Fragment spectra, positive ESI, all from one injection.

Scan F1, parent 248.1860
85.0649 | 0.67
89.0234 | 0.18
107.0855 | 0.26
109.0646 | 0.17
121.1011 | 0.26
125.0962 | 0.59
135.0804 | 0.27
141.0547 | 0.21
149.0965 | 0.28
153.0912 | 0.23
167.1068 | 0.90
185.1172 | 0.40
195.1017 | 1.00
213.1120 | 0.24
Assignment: C12H26NO4+; most likely C12H22O4 as [M+NH4]+. No structure assigned. Retention time: 71 s.
Peak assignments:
- 185.1172 C10H17O3+
- 167.1068 C10H15O2+
- 153.0912 C9H13O2+
- 149.0965 C10H13O+
- 135.0804 C9H11O+
- 125.0962 C8H13O+
- 121.1011 C9H13+
- 109.0646 C7H9O+
- 107.0855 C8H11+
- 89.0234 C3H5O3+
- 85.0649 C5H9O+

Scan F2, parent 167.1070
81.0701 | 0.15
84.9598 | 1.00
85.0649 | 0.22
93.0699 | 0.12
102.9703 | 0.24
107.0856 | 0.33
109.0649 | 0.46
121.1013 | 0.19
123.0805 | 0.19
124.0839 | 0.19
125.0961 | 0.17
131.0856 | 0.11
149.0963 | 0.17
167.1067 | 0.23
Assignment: C10H15O2+; most likely C10H14O2 as [M+H]+. No structure assigned. Retention time: 73 s.
Peak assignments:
- 167.1067 precursor
- 149.0963 C10H13O+
- 131.0856 C10H11+
- 125.0961 C8H13O+
- 123.0805 C8H11O+
- 121.1013 C9H13+
- 109.0649 C7H9O+
- 107.0856 C8H11+
- 93.0699 C7H9+
- 85.0649 C5H9O+
- 81.0701 C6H9+

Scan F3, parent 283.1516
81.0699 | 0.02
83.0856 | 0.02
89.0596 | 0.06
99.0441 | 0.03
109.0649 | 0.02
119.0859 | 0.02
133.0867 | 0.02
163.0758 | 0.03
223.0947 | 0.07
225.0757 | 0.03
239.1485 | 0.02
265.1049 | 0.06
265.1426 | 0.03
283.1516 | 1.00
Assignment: C13H24NaO5+; most likely C13H24O5 as [M+Na]+. No structure assigned. This scan alone may not settle the call. Retention time: 72 s.
Peak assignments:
- 283.1516 precursor
- 223.0947 C10H16NaO4+
- 163.0758 C10H11O2+
- 133.0867 C6H13O3+
- 119.0859 C9H11+
- 109.0649 C7H9O+
- 99.0441 C5H7O2+
- 89.0596 C4H9O2+
- 83.0856 C6H11+
- 81.0699 C6H9+

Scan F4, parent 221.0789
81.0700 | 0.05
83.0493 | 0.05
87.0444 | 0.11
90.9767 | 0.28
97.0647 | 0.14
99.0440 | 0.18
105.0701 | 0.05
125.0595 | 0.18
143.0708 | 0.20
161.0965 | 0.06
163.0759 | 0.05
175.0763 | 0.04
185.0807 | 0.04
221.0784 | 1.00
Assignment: Tentative composition C10H14NaO4+. This scan alone may not settle the call. Retention time: 71 s.
Ranked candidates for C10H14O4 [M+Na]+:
- Guaifenesin, COc1ccccc1OCC(O)CO, p=13%
- not listed, p=87%
Peak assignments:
- 221.0784 precursor
- 185.0807 C9H13O4+
- 163.0759 C10H11O2+
- 143.0708 C7H11O3+
- 125.0595 C7H9O2+
- 105.0701 C8H9+
- 99.0440 C5H7O2+
- 97.0647 C6H9O+
- 87.0444 C4H7O2+
- 83.0493 C5H7O+
- 81.0700 C6H9+

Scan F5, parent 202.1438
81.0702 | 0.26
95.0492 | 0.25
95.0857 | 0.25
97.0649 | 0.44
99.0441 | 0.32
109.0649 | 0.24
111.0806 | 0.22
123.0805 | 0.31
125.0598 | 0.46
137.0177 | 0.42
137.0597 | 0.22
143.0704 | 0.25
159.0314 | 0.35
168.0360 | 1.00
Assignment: C10H20NO3+; most likely C10H16O3 as [M+NH4]+. No structure assigned. Retention time: 70 s.
Peak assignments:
- 143.0704 C7H11O3+
- 125.0598 C7H9O2+
- 123.0805 C8H11O+
- 111.0806 C7H11O+
- 109.0649 C7H9O+
- 99.0441 C5H7O2+
- 97.0649 C6H9O+
- 95.0857 C7H11+
- 95.0492 C6H7O+
- 81.0702 C6H9+

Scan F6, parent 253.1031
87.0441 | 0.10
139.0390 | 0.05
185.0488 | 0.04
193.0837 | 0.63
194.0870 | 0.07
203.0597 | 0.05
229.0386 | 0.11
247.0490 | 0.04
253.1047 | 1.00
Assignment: Small ions: 87.0441 C4H7O2+. No confident formula. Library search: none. Retention time: 72 s.

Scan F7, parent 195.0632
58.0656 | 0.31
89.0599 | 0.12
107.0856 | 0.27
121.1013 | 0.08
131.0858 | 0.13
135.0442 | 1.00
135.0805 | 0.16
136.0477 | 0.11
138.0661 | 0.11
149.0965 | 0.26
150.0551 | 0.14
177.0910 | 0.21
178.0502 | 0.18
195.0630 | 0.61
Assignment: Tentative composition C8H12NaO4+. This scan alone may not settle the call. Retention time: 71 s.

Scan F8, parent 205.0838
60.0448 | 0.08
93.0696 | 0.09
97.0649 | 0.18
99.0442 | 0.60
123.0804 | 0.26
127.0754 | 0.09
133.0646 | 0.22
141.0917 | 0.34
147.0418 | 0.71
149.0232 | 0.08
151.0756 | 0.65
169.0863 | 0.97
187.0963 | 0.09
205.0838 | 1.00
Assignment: Tentative composition C10H14NaO3+. This scan alone may not settle the call. Retention time: 71 s.
Peak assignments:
- 205.0838 precursor
- 169.0863 C9H13O3+
- 151.0756 C9H11O2+
- 147.0418 C7H8NaO2+
- 141.0917 C8H13O2+
- 133.0646 C9H9O+
- 127.0754 C7H11O2+
- 123.0804 C8H11O+
- 99.0442 C5H7O2+
- 97.0649 C6H9O+
- 93.0696 C7H9+

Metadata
Organism: Homo sapiens
MS platform: Q Exactive
Method: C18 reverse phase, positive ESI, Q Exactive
Time: day 3
Extract: ethanol-water (9:1)
Material: oral cavity swab
